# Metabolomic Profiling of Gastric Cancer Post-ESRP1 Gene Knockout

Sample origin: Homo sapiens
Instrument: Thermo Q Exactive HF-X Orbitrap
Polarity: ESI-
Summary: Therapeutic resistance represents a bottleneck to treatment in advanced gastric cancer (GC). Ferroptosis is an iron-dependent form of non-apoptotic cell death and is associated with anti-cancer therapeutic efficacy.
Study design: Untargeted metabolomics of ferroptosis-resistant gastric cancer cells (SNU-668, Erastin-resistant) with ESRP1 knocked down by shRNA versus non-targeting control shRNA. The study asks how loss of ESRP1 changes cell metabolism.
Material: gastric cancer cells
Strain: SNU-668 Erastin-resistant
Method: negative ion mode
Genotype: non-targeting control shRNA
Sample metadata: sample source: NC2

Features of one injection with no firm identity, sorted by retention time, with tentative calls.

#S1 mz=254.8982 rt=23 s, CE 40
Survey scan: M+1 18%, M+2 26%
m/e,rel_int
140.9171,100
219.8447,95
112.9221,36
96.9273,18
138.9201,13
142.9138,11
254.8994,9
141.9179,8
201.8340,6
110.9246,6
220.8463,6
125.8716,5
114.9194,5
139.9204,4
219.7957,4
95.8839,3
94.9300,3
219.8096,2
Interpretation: Reads as inorganic or metal-containing ion. Confidence 0.80.

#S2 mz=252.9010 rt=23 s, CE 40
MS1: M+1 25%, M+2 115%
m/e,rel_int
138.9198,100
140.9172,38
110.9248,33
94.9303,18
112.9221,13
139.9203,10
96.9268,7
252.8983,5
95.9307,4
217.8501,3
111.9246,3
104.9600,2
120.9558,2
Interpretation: Reads as inorganic or metal-containing ion. Confidence 0.80.

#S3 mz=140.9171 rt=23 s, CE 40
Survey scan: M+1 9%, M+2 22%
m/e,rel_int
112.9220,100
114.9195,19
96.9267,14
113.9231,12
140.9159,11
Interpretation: Reads as inorganic or metal-containing ion. Confidence 0.80.

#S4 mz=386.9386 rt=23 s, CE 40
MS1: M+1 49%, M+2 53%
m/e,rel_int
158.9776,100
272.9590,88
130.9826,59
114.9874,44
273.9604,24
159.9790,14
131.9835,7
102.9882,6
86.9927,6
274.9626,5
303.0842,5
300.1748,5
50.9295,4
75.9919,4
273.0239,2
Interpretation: Reads as inorganic or metal-containing ion. Confidence 0.80.

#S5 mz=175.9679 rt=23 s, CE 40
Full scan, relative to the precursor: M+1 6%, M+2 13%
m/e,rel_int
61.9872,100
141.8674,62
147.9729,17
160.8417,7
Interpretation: Reads as inorganic or metal-containing ion. Confidence 0.80.

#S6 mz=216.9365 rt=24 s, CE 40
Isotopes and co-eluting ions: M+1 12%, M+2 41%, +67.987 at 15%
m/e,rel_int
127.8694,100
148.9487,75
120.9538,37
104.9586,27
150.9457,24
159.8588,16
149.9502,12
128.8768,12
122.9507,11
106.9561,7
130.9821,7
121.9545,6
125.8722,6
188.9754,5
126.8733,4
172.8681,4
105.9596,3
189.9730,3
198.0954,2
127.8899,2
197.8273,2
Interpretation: Reads as inorganic or metal-containing ion. Confidence 0.80.

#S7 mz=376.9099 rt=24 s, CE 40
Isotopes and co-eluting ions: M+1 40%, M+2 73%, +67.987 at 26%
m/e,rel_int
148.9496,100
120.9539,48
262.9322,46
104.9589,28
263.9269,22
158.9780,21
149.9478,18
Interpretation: Reads as inorganic or metal-containing ion. Confidence 0.80.

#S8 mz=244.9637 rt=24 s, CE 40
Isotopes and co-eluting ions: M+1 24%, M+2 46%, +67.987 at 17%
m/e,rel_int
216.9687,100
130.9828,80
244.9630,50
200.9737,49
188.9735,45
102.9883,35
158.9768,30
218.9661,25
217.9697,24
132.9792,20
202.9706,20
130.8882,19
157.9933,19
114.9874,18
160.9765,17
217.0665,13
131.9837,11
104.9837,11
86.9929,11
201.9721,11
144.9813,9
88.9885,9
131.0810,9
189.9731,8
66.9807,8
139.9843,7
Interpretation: Reads as inorganic or metal-containing ion. Confidence 0.80.

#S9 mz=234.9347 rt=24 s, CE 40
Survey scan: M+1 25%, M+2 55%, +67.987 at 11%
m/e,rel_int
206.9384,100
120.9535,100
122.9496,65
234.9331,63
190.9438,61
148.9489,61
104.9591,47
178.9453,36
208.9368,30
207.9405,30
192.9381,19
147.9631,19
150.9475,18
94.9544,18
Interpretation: Reads as inorganic or metal-containing ion. Confidence 0.80.

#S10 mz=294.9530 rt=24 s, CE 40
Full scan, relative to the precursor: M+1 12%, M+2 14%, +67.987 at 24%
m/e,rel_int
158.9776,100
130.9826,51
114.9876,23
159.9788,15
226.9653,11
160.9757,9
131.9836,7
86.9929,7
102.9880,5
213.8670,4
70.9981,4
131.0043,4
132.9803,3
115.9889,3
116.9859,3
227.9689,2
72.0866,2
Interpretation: Reads as inorganic or metal-containing ion. Confidence 0.80.

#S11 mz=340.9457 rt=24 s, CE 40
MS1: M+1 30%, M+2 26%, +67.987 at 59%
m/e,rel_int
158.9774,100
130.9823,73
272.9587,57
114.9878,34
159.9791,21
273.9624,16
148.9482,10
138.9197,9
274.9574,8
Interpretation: Reads as inorganic or metal-containing ion. Confidence 0.80.

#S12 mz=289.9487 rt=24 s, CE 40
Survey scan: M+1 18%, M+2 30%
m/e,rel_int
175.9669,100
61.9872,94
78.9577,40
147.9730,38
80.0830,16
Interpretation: Reads as inorganic or metal-containing ion. Confidence 0.80.

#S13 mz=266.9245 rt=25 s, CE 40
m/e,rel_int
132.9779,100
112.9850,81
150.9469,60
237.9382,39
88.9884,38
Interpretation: Reads as inorganic or metal-containing ion. Confidence 0.65. The spectrum may be mixed.

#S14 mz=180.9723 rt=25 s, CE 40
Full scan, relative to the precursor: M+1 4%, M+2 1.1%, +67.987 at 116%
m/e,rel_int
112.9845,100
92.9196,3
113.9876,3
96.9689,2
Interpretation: Reads as inorganic or metal-containing ion. Confidence 0.65.

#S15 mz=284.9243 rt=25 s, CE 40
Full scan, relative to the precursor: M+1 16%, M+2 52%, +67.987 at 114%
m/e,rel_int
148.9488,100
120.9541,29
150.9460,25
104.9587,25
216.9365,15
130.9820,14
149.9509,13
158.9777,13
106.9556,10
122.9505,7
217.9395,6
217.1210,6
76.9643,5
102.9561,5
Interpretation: Reads as inorganic or metal-containing ion. Confidence 0.80.

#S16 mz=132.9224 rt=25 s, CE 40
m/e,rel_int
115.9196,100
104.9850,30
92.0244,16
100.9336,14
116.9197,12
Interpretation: Reads as inorganic or metal-containing ion. Confidence 0.80.
